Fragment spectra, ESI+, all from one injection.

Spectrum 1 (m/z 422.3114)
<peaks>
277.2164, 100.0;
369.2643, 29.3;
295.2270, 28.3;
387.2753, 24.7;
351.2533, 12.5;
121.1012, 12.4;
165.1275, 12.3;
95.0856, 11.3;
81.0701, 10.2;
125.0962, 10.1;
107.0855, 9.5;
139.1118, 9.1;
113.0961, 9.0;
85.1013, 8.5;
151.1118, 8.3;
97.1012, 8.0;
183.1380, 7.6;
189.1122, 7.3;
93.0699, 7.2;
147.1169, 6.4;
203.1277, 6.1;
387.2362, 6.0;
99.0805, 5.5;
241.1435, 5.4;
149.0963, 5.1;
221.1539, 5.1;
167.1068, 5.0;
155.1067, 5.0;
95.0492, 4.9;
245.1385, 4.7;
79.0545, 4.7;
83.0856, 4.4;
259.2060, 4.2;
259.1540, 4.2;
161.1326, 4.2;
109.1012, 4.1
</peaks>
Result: Tentatively the lipid MG 18:1;O3 (C21H40O7, [M+NH4]+). Confidence 0.51. tR 7.6 min.
Peaks:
79.0545: C6H7+
81.0701: C6H9+
83.0856: C6H11+
85.1013: C6H13+
93.0699: C7H9+
95.0492: C6H7O+
95.0856: C7H11+
97.1012: C7H13+
99.0805: C6H11O+
107.0855: C8H11+
109.1012: C8H13+
113.0961: C7H13O+
121.1012: C9H13+
125.0962: C8H13O+
139.1118: C9H15O+
147.1169: C11H15+
149.0963: C10H13O+
151.1118: C10H15O+
155.1067: C9H15O2+
161.1326: C12H17+
165.1275: C11H17O+
167.1068: C10H15O2+
183.1380: C11H19O2+
189.1122: C9H17O4+
203.1277: C10H19O4+
221.1539: C14H21O2+
259.2060: C18H27O+
277.2164: C18H29O2+
295.2270: C18H31O3+
351.2533: C21H35O4+
369.2643: C21H37O5+
387.2753: C21H39O6+

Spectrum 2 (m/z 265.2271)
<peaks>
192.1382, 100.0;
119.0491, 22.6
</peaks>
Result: Ranked ion formulas (unconfirmed): C16H29N2O+ (91% of fragment height). If right, neutral C16H28N2O, [M+H]+. Assuming C16H29N2O+: fragments: 192.1382 C12H18NO+, 119.0491 C8H7O+. tR 7.9 min.

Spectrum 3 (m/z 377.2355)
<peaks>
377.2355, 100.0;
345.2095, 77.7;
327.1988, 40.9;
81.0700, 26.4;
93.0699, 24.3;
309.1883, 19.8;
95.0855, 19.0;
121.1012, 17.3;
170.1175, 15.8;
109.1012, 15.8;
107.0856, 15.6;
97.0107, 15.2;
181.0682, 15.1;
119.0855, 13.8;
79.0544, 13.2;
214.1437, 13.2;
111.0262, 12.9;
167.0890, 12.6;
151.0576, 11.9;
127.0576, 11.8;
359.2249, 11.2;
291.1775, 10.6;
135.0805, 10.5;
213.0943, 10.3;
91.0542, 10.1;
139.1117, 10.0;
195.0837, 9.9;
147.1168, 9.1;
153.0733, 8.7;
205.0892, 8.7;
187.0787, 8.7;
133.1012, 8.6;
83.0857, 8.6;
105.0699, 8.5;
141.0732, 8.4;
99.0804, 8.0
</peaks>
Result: Mass differences fit H2O to 359.2249, CH4O to 345.2095. Low-mass fragments fit 170.1175 C9H16NO2+, 147.1168 C11H15+, 139.1117 C9H15O+, 135.0805 C9H11O+, 133.1012 C10H13+, 121.1012 C9H13+, 119.0855 C9H11+, 109.1012 C8H13+, 107.0856 C8H11+, 105.0699 C8H9+, 99.0804 C6H11O+, 95.0855 C7H11+, 93.0699 C7H9+, 91.0542 C7H7+, 83.0857 C6H11+, 81.0700 C6H9+, 79.0544 C6H7+. tR 8.4 min.

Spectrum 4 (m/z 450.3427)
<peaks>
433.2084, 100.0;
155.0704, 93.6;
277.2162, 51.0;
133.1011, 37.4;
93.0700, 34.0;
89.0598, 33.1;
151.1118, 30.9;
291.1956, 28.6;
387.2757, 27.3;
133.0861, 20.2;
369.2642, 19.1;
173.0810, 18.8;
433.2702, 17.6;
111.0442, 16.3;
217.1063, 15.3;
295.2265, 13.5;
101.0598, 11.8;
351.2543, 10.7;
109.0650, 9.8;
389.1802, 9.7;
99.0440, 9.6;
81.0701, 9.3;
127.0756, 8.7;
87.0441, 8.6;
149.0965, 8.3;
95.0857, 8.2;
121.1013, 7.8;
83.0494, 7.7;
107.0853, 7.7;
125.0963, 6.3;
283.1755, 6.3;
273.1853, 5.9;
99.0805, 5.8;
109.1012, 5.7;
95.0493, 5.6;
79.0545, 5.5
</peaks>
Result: Best ion formula, uncertain: C23H48NO7+. Confidence 0.56. tR 7.6 min.
Peaks:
79.0545: C6H7+
81.0701: C6H9+
83.0494: C5H7O+
87.0441: C4H7O2+
89.0598: C4H9O2+
93.0700: C7H9+
95.0493: C6H7O+
95.0857: C7H11+
99.0440: C5H7O2+
99.0805: C6H11O+
101.0598: C5H9O2+
107.0853: C8H11+
109.0650: C7H9O+
109.1012: C8H13+
111.0442: C6H7O2+
121.1013: C9H13+
125.0963: C8H13O+
127.0756: C7H11O2+
133.0861: C6H13O3+
133.1011: C10H13+
149.0965: C10H13O+
151.1118: C10H15O+
155.0704: C8H11O3+
173.0810: C8H13O4+
217.1063: C10H17O5+
283.1755: C12H27O7+
369.2642: C21H37O5+

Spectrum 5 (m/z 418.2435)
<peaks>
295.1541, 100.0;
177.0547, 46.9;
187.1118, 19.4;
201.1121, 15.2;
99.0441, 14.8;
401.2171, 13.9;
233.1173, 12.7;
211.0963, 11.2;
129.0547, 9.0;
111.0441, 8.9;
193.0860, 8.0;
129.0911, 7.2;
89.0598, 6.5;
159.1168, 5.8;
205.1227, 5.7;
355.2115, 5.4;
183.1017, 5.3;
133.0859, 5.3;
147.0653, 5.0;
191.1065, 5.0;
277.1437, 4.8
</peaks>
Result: Best ion formula, uncertain: C20H36NO8+. Confidence 0.56. tR 7.2 min.
Peaks:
89.0598: C4H9O2+
99.0441: C5H7O2+
111.0441: C6H7O2+
129.0547: C6H9O3+
129.0911: C7H13O2+
133.0859: C6H13O3+
147.0653: C6H11O4+
159.1168: C12H15+
177.0547: C10H9O3+
183.1017: C10H15O3+
187.1118: C13H15O+
191.1065: C12H15O2+
193.0860: C11H13O3+
201.1121: C10H17O4+
205.1227: C13H17O2+
211.0963: C11H15O4+
355.2115: C19H31O6+
401.2171: C20H33O8+

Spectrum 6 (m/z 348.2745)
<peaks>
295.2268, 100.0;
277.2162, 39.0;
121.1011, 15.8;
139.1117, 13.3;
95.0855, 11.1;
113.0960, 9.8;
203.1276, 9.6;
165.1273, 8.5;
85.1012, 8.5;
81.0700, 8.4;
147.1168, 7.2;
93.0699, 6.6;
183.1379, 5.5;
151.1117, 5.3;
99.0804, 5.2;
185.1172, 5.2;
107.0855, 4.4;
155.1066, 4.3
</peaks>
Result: Tentatively the lipid FA 18:1;O3 (C18H34O5, [M+NH4]+). Confidence 0.58. tR 8.2 min.
Peaks:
81.0700: C6H9+
85.1012: C6H13+
93.0699: C7H9+
95.0855: C7H11+
99.0804: C6H11O+
107.0855: C8H11+
113.0960: C7H13O+
121.1011: C9H13+
139.1117: C9H15O+
147.1168: C11H15+
151.1117: C10H15O+
155.1066: C9H15O2+
165.1273: C11H17O+
183.1379: C11H19O2+
185.1172: C10H17O3+
203.1276: C10H19O4+
277.2162: C18H29O2+
295.2268: C18H31O3+

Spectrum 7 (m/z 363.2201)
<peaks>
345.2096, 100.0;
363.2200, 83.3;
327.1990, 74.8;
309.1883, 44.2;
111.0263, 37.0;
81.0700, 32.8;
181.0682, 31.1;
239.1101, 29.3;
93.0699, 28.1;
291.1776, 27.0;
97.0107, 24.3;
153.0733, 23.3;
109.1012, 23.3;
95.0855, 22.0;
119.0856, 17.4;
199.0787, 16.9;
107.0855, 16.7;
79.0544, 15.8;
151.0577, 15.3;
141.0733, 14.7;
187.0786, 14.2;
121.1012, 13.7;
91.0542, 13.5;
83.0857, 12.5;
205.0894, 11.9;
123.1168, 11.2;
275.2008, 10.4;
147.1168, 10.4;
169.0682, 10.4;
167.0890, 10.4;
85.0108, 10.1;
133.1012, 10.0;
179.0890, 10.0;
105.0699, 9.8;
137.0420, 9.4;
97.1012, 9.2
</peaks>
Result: Best ion formula, uncertain: C18H35O5S+. The call may need more than this one scan. Confidence 0.62. tR 7.2 min.
Peaks:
79.0544: C6H7+
81.0700: C6H9+
83.0857: C6H11+
85.0108: C4H5S+
91.0542: C7H7+
93.0699: C7H9+
95.0855: C7H11+
97.0107: C5H5S+
97.1012: C7H13+
105.0699: C8H9+
107.0855: C8H11+
109.1012: C8H13+
111.0263: C6H7S+
119.0856: C9H11+
121.1012: C9H13+
123.1168: C9H15+
133.1012: C10H13+
137.0420: C8H9S+
141.0733: C8H13S+
147.1168: C11H15+
151.0577: C9H11S+
153.0733: C9H13S+
167.0890: C10H15S+
169.0682: C9H13OS+
179.0890: C11H15S+
181.0682: C10H13OS+
187.0786: C9H15O2S+
199.0787: C10H15O2S+
205.0894: C9H17O3S+
275.2008: C18H27O2+
291.1776: C18H27OS+
309.1883: C18H29O2S+
327.1990: C18H31O3S+
345.2096: C18H33O4S+
363.2200: precursor

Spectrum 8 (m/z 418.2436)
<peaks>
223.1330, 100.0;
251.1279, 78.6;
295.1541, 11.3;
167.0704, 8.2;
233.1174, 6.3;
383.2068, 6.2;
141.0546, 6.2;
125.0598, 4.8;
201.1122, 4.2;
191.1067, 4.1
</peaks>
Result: C20H36NO8+; most likely C20H32O8 as [M+NH4]+. No structure assigned. Confidence 0.87. tR 7.5 min.
Peaks:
125.0598: C7H9O2+
141.0546: C7H9O3+
167.0704: C9H11O3+
191.1067: C12H15O2+
201.1122: C10H17O4+
223.1330: C13H19O3+
383.2068: C20H31O7+

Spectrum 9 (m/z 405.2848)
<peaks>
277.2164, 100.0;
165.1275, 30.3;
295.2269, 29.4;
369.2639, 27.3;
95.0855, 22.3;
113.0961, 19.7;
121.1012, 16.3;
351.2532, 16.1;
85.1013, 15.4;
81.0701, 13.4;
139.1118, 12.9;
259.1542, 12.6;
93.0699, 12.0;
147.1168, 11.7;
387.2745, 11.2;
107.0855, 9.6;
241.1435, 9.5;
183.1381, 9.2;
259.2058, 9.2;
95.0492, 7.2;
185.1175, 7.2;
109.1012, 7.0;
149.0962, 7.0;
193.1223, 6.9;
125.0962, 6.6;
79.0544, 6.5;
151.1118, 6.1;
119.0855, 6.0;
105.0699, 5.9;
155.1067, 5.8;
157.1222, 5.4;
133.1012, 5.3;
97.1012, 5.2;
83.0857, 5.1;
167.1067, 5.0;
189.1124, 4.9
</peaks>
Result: Tentatively the lipid MG 18:1;O3 (C21H40O7, [M+H]+). Confidence 0.54. tR 8.5 min.
Peaks:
79.0544: C6H7+
81.0701: C6H9+
83.0857: C6H11+
85.1013: C6H13+
93.0699: C7H9+
95.0492: C6H7O+
95.0855: C7H11+
97.1012: C7H13+
105.0699: C8H9+
107.0855: C8H11+
109.1012: C8H13+
113.0961: C7H13O+
119.0855: C9H11+
121.1012: C9H13+
125.0962: C8H13O+
133.1012: C10H13+
139.1118: C9H15O+
147.1168: C11H15+
149.0962: C10H13O+
151.1118: C10H15O+
155.1067: C9H15O2+
157.1222: C9H17O2+
165.1275: C11H17O+
167.1067: C10H15O2+
183.1381: C11H19O2+
185.1175: C10H17O3+
189.1124: C9H17O4+
193.1223: C12H17O2+
259.1542: C13H23O5+
259.2058: C18H27O+
277.2164: C18H29O2+
295.2269: C18H31O3+
351.2532: C21H35O4+
369.2639: C21H37O5+
387.2745: C21H39O6+

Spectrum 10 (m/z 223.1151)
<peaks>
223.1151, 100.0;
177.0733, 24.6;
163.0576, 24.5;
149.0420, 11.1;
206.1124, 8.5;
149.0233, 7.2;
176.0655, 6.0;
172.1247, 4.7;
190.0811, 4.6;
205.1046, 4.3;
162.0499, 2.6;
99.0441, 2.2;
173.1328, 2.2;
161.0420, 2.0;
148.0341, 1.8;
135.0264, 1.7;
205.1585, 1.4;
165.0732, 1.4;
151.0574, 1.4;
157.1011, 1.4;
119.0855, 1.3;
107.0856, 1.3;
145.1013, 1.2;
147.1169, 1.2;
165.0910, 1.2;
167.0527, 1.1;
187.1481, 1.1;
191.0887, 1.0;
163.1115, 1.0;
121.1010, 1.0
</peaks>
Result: C13H19OS+; most likely C13H18OS as [M+H]+. No structure assigned. Confidence 0.76. tR 8.2 min.
Peaks:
107.0856: C8H11+
119.0855: C9H11+
121.1010: C9H13+
135.0264: C8H7S+
145.1013: C11H13+
147.1169: C11H15+
149.0420: C9H9S+
151.0574: C9H11S+
157.1011: C12H13+
161.0420: C10H9S+
162.0499: C10H10S+•
163.0576: C10H11S+
163.1115: C11H15O+
165.0732: C10H13S+
167.0527: C9H11OS+
172.1247: C13H16+•
173.1328: C13H17+
176.0655: C11H12S+•
177.0733: C11H13S+
190.0811: C12H14S+•
191.0887: C12H15S+
205.1046: C13H17S+
206.1124: C13H18S+•
223.1151: precursor

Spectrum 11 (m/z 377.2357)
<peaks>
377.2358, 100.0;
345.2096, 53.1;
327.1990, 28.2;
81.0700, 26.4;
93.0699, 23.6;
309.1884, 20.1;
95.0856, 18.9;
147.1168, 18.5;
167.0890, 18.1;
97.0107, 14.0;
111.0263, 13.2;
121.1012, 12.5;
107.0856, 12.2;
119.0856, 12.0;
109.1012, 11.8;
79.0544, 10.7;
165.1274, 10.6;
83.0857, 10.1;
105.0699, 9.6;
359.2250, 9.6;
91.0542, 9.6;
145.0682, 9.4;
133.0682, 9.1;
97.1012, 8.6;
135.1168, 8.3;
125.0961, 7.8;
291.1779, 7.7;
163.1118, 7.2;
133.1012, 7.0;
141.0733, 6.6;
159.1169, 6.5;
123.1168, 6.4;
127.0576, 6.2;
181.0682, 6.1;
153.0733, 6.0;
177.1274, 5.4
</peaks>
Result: Mass differences fit H2O to 359.2250, CH4O to 345.2096. Ranked ion formulas (unconfirmed): C19H37O5S+ (100% of fragment height). If right, neutral C19H36O5S, [M+H]+. Assuming C19H37O5S+: main product ions: 359.2250 C19H35O4S+, 345.2096 C18H33O4S+, 327.1990 C18H31O3S+, 309.1884 C18H29O2S+, 291.1779 C18H27OS+, 181.0682 C10H13OS+, 177.1274 C12H17O+, 167.0890 C10H15S+, 165.1274 C11H17O+, 163.1118 C11H15O+, 159.1169 C12H15+, 153.0733 C9H13S+, 147.1168 C11H15+, 145.0682 C7H13OS+, 141.0733 C8H13S+, 135.1168 C10H15+, 133.1012 C10H13+, 133.0682 C6H13OS+, 127.0576 C7H11S+, 125.0961 C8H13O+, 123.1168 C9H15+, 121.1012 C9H13+, 119.0856 C9H11+, 111.0263 C6H7S+, 109.1012 C8H13+, 107.0856 C8H11+, 105.0699 C8H9+, 97.1012 C7H13+, 97.0107 C5H5S+, 95.0856 C7H11+, 93.0699 C7H9+, 91.0542 C7H7+, 83.0857 C6H11+, 81.0700 C6H9+, 79.0544 C6H7+. tR 8.5 min.

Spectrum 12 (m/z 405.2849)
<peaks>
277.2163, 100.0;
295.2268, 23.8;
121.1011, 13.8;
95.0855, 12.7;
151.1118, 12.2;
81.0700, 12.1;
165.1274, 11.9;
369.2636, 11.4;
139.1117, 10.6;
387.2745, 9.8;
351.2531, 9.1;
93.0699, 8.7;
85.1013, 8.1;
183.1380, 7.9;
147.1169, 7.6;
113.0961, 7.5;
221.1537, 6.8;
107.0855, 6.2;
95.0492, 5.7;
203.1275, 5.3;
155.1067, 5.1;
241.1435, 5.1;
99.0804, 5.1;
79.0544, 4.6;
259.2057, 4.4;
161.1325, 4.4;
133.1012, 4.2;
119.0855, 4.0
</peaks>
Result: Tentatively the lipid MG 18:1;O3 (C21H40O7, [M+H]+). Confidence 0.54. tR 7.6 min.
Peaks:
79.0544: C6H7+
81.0700: C6H9+
85.1013: C6H13+
93.0699: C7H9+
95.0492: C6H7O+
95.0855: C7H11+
99.0804: C6H11O+
107.0855: C8H11+
113.0961: C7H13O+
119.0855: C9H11+
121.1011: C9H13+
133.1012: C10H13+
139.1117: C9H15O+
147.1169: C11H15+
151.1118: C10H15O+
155.1067: C9H15O2+
161.1325: C12H17+
165.1274: C11H17O+
183.1380: C11H19O2+
203.1275: C10H19O4+
221.1537: C14H21O2+
259.2057: C18H27O+
277.2163: C18H29O2+
295.2268: C18H31O3+
351.2531: C21H35O4+
369.2636: C21H37O5+
387.2745: C21H39O6+

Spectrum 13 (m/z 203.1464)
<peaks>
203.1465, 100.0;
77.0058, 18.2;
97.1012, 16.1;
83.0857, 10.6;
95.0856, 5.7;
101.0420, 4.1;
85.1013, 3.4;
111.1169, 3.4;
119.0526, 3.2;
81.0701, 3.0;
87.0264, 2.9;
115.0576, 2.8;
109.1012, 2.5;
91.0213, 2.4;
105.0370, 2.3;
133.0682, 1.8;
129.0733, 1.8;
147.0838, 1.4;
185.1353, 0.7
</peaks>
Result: C11H23OS+; most likely C11H22OS as [M+H]+. No structure assigned. Confidence 0.73. tR 8.5 min.
Peaks:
77.0058: C2H5OS+
81.0701: C6H9+
83.0857: C6H11+
85.1013: C6H13+
87.0264: C4H7S+
91.0213: C3H7OS+
95.0856: C7H11+
97.1012: C7H13+
101.0420: C5H9S+
105.0370: C4H9OS+
109.1012: C8H13+
111.1169: C8H15+
115.0576: C6H11S+
119.0526: C5H11OS+
129.0733: C7H13S+
133.0682: C6H13OS+
147.0838: C7H15OS+
185.1353: C11H21S+
203.1465: precursor

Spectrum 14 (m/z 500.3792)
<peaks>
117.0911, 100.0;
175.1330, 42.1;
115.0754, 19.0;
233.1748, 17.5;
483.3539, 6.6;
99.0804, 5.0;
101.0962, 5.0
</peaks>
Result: [M+NH4]+ of C24H50O9, probably PPG (8), CC(O)COC(C)COC(C)COC(C)COC(C)COC(C)COC(C)COC(C)CO. Class: Organooxygen compounds. Confidence 0.77. tR 8.0 min.
Peaks:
99.0804: C6H11O+
101.0962: C6H13O+
115.0754: C6H11O2+
117.0911: C6H13O2+
175.1330: C9H19O3+
233.1748: C12H25O4+
483.3539: C24H51O9+
Chance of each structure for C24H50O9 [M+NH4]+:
PPG (8), CC(O)COC(C)COC(C)COC(C)COC(C)COC(C)COC(C)COC(C)CO 0.77
OCCCOCCCOCCCOCCCOCCCOCCCOCCCOCCCO 0.05
CC(O)COC(C)COC(C)COC(C)COCC(C)OCC(C)OCC(C)OCC(C)O 0.04
something else 0.14

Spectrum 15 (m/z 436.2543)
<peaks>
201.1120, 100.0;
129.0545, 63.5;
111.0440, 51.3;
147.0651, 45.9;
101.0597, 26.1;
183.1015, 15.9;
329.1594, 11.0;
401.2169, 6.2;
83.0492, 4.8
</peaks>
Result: [M+NH4]+ of C20H34O9; best candidate, uncertain: (AA-BD)2 linear, O=C(O)CCCCC(=O)OCCCCOC(=O)CCCCC(=O)OCCCCO. Class: Hydroxy acids and derivatives. Confidence 0.63. tR 7.4 min.
Peaks:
83.0492: C5H7O+
101.0597: C5H9O2+
111.0440: C6H7O2+
129.0545: C6H9O3+
147.0651: C6H11O4+
183.1015: C10H15O3+
201.1120: C10H17O4+
401.2169: C20H33O8+
Chance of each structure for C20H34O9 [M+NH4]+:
(AA-BD)2 linear, O=C(O)CCCCC(=O)OCCCCOC(=O)CCCCC(=O)OCCCCO 0.63
something else 0.37

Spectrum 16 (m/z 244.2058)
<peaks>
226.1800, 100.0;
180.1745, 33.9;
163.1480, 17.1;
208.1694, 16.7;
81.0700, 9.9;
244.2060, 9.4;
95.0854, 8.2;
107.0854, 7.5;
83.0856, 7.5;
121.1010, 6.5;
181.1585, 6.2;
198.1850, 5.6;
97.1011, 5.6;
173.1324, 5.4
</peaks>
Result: Best ion formula, uncertain: C17H26N+. This scan alone may not settle the call. Some main peaks are unassigned, so the spectrum may be mixed. tR 7.4 min.

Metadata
Source given for the study: environmental samples
Mass spectrometer: Q Exactive
Study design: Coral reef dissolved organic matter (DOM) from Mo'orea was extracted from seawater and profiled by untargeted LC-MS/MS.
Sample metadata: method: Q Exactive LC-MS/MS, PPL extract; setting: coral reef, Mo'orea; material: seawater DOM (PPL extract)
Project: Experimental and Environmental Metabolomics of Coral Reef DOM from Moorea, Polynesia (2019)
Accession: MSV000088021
